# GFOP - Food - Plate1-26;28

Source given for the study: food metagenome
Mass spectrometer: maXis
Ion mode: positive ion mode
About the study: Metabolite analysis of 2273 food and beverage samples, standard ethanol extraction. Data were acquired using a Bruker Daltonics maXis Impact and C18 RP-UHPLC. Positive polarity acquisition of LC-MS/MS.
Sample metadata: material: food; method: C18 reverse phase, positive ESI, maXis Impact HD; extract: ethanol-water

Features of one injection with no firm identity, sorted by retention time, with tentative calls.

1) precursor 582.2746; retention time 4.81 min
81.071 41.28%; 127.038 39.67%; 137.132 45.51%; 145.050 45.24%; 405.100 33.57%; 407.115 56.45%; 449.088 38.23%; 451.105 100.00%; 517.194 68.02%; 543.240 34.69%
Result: Ion formula C25H44NO14+; adduct and structure open. Another ion of the same compound would help confirm this.

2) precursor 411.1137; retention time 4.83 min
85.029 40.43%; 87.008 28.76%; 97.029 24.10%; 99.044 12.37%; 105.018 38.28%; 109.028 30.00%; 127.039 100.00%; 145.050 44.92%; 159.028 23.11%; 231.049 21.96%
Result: Ion formula probably C15H23O13+. Confidence 0.80.
Fragment ions: m/z 231.049 C9H11O7+; m/z 159.028 C6H7O5+; m/z 145.050 C6H9O4+; m/z 127.039 C6H7O3+; m/z 109.028 C6H5O2+; m/z 105.018 C3H5O4+; m/z 99.044 C5H7O2+; m/z 97.029 C5H5O2+; m/z 87.008 C3H3O3+; m/z 85.029 C4H5O2+
Chance of each structure for C15H24O14 [M+H-H2O]+: 11% O=C(O)CC(=O)OCC1OC(OC2C(CO)OC(O)C(O)C2O)C(O)C(O)C1O (in silico); 6% O=C(O)CC(=O)OCC1OC(OCC2OC(O)C(O)C(O)C2O)C(O)C(O)C1O (in silico); 83% other

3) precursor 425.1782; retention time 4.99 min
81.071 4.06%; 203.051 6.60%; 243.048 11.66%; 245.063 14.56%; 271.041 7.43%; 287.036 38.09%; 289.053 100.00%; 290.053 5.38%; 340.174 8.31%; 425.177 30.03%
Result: Ion formula probably C19H30NaO9+. A better scan would help confirm this. Confidence 0.73.
Fragment ions: m/z 425.177 C19H30NaO9+ (precursor); m/z 289.053 C9H14NaO9+; m/z 287.036 C9H12NaO9+; m/z 271.041 C9H12NaO8+; m/z 245.063 C8H14NaO7+; m/z 243.048 C8H12NaO7+
Chance of each structure for C19H30O9 [M+Na]+: 8% C=CC(C)(CCC=C(C)C)OC1OC(COC(=O)CC(=O)O)C(O)C(O)C1O; 3% CC(C)=CCCC(C)=CCOC1OC(COC(=O)CC(=O)O)C(O)C(O)C1O; 89% other

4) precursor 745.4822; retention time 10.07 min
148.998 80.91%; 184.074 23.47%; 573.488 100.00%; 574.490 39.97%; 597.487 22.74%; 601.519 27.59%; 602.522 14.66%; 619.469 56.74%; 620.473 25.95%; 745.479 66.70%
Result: C41H71NaO8P+; most likely C41H71O8P as [M+Na]+. No structure assigned. Confidence 0.74.
Fragment ions: m/z 745.479 C41H71NaO8P+ (precursor); m/z 601.519 C39H69O4+; m/z 573.488 C37H65O4+; m/z 148.998 C2H7NaO4P+
Chance of each structure for C41H71O8P [M+Na]+: 30% CCC=CCC=CCC=CCCCCCCCC(=O)OC(COC(=O)CCCCCCCC=CCC=CCCCCC)COP(=O)(O)OCC; 3% CCC=CCC=CCC=CCCCCCCCCCC(=O)OC(COC(=O)CCCCCCCC=CCC=CCCC)COP(=O)(O)OCC; 67% other

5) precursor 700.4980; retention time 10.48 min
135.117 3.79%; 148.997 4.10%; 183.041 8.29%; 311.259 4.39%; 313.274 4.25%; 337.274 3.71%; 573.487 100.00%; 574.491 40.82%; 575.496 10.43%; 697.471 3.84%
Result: [M+H]+ of C39H71O8P; a weak lead is CCC=CCC=CCC=CCCCCCCCC(=O)OC(COC(=O)CCCCCCCCCCCCCCC)COP(=O)(O)OCC or something close to it. The selected precursor is its M+1 isotope peak. Confidence 0.55.

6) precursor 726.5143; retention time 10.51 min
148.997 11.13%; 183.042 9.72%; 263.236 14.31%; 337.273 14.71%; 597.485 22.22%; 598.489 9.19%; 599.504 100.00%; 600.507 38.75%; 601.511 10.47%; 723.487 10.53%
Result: [M+H]+ of C41H73O8P; a weak lead is CCC=CCC=CCC=CCCCCCC(=O)OC(COC(=O)CCCCCCCCCC=CCCCCCCCC)COP(=O)(O)OCC or something close to it. The selected precursor is its M+1 isotope peak. Confidence 0.51.

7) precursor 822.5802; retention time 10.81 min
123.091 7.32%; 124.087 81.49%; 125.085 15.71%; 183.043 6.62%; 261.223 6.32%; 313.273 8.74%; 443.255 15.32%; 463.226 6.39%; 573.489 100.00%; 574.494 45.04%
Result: By mass alone: 124.087 C6H10N3+, 123.091 C7H11N2+. No formula scored well. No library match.

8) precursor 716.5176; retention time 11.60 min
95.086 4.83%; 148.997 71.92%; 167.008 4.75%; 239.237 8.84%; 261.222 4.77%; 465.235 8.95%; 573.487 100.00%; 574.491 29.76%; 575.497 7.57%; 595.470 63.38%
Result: [M+NH4]+ of C39H71O8P; a weak lead is CCC=CCC=CCC=CCCCCCCCC(=O)OC(COC(=O)CCCCCCCCCCCCCCC)COP(=O)(O)OCC or something close to it. Confidence 0.67.
Fragment ions: m/z 595.470 C32H68O7P+; m/z 573.487 C37H65O4+; m/z 261.222 C18H29O+; m/z 239.237 C16H31O+; m/z 95.086 C7H11+
Chance of each structure for C39H71O8P [M+NH4]+: 67% CCC=CCC=CCC=CCCCCCCCC(=O)OC(COC(=O)CCCCCCCCCCCCCCC)COP(=O)(O)OCC; 33% other

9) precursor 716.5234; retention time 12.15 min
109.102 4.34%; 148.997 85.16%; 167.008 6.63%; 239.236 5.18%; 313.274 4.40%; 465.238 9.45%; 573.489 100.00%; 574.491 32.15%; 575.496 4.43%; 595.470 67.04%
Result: [M+NH4]+ of C39H71O8P; a weak lead is CCC=CCC=CCC=CCCCCCCCC(=O)OC(COC(=O)CCCCCCCCCCCCCCC)COP(=O)(O)OCC or something close to it. Confidence 0.67.
Fragment ions: m/z 595.470 C32H68O7P+; m/z 573.489 C37H65O4+; m/z 313.274 C19H37O3+; m/z 239.236 C16H31O+; m/z 109.102 C8H13+
Chance of each structure for C39H71O8P [M+NH4]+: 67% CCC=CCC=CCC=CCCCCCCCC(=O)OC(COC(=O)CCCCCCCCCCCCCCC)COP(=O)(O)OCC; 33% other
